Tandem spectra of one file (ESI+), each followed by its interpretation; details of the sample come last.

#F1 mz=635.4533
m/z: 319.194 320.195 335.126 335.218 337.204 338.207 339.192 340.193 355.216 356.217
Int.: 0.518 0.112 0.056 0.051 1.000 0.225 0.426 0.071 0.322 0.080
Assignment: Tentative composition C33H64NO10+. What was isolated is the M+1 isotope of that ion. Confidence 0.76. Observed at 8.5 min.

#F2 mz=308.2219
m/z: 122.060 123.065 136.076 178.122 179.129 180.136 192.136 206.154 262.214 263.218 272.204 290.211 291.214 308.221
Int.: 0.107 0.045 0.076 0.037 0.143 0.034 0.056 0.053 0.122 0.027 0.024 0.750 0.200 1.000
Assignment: Likely formula C18H29NO3 ([M+H]+, ion C18H30NO3+). A better scan would help confirm this. Confidence 0.89. Observed at 5.4 min.
Peak formulas, by exact mass: 122.060 = C7H8NO+ | 136.076 = C8H10NO+ | 178.122 = C11H16NO+ | 206.154 = C13H20NO+ | 290.211 = C18H28NO2+ (loss of H2O) | 308.221 = C18H30NO3+ precursor
Candidates for C18H29NO3 [M+H]+, with the chance of each: 1-hydroxy-12-(5-hydroxy-6-methylpyridin-2-yl)dodecan-6-one, Cc1nc(CCCCCCC(=O)CCCCCO)ccc1O 6% | CCCCCc1nc(CCCCCCCC(=O)O)ccc1O (in silico) 5% | other 89%

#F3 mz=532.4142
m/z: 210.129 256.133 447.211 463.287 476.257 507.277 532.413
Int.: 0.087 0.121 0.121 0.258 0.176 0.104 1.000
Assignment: Tentative composition C36H54NO2+. A better scan would help confirm this. Observed at 10.4 min.

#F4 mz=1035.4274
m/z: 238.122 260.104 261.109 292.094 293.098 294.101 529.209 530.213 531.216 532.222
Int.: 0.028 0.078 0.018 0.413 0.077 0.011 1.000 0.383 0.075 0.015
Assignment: Composition C64H60N4NaO8+; not identified further. Much of the strong signal is not assigned to this ion. Observed at 8.0 min.

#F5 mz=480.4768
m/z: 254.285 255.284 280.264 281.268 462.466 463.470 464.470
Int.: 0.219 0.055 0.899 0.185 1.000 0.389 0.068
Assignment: Tentative composition C31H62NO2+. Confidence 0.78. Observed at 13.1 min.
Peak formulas, by exact mass: 254.285 = C17H36N+ | 280.264 = C18H34NO+ | 462.466 = C31H60NO+ (loss of H2O)

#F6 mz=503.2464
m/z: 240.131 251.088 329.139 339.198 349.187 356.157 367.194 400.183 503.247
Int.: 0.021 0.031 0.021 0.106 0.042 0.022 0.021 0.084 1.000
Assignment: Tentative composition C23H36N4NaO7+. Confidence 0.65. Observed at 4.4 min.
Peak formulas, by exact mass: 240.131 = C9H19N3NaO3+ | 329.139 = C19H21O5+ | 339.198 = C14H28N4NaO4+ | 356.157 = C17H23N3NaO4+ | 367.194 = C15H28N4NaO5+ | 400.183 = C19H27N3NaO5+ | 503.247 = C23H36N4NaO7+ precursor

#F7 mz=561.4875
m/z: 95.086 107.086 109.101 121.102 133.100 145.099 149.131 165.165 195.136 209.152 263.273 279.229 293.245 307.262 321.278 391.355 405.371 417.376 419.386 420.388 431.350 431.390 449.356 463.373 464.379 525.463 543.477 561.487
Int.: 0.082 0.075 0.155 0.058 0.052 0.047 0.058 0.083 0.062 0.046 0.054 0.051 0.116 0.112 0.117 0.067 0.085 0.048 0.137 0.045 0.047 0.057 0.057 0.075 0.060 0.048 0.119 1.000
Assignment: Composition C36H65O4+; not identified further. Class: Fatty Acyls. A better scan would help confirm this. Confidence 0.91. Observed at 8.5 min.
Peak formulas, by exact mass: 95.086 = C7H11+ | 107.086 = C8H11+ | 109.101 = C8H13+ | 133.100 = C10H13+ | 209.152 = C13H21O2+ | 263.273 = C19H35+ | 307.262 = C20H35O2+ | 321.278 = C21H37O2+ | 391.355 = C26H47O2+ | 405.371 = C27H49O2+ | 419.386 = C28H51O2+ | 431.350 = C28H47O3+ | 431.390 = C29H51O2+ | 525.463 = C36H61O2+ (loss of 2 H2O) | 543.477 = C36H63O3+ (loss of H2O) | 561.487 = C36H65O4+ precursor

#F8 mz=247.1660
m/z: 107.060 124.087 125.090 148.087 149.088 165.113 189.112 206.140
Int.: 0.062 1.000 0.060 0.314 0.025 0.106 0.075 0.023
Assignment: Tentative composition C12H19N6+. Confidence 0.74. Observed at 14.2 min.
Peak formulas, by exact mass: 107.060 = C6H7N2+ | 124.087 = C6H10N3+ | 148.087 = C8H10N3+ (loss of C4H9N3) | 165.113 = C8H13N4+ (loss of C4H6N2) | 189.112 = C10H13N4+ (loss of C2H6N2)

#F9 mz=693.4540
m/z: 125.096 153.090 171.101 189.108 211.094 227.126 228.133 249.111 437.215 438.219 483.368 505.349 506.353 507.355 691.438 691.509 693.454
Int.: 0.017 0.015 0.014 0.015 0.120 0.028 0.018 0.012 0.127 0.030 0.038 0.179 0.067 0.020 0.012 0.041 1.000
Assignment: Tentative composition C37H66NaO10+. Observed at 11.2 min.
Peak formulas, by exact mass: 125.096 = C8H13O+ | 153.090 = C9H13O2+ | 171.101 = C9H15O3+ | 211.094 = C9H16NaO4+ | 437.215 = C21H34NaO8+ | 483.368 = C28H51O6+ | 693.454 = C37H66NaO10+ precursor

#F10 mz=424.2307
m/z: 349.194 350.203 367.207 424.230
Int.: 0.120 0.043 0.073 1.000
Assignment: Tentative composition C20H35NNaO7+. Another ion of the same compound would help confirm this. Observed at 5.5 min.

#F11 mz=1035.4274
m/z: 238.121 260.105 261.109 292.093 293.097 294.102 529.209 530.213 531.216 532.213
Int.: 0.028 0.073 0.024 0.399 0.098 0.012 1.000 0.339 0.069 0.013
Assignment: Composition C64H60N4NaO8+; not identified further. Much of the strong signal is not assigned to this ion. Observed at 8.0 min.

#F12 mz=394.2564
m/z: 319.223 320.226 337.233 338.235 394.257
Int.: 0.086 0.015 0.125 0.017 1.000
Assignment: Tentative composition C20H37NNaO5+. Confidence 0.58. Observed at 7.3 min.
Peak formulas, by exact mass: 319.223 = C18H32NaO3+ (loss of C2H5NO2) | 337.233 = C18H34NaO4+ (loss of C2H3NO) | 394.257 = C20H37NNaO5+ precursor

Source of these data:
Organism listed for the study: Homo sapiens
Mass spectrometer: maXis
Dataset: Mattress Dust
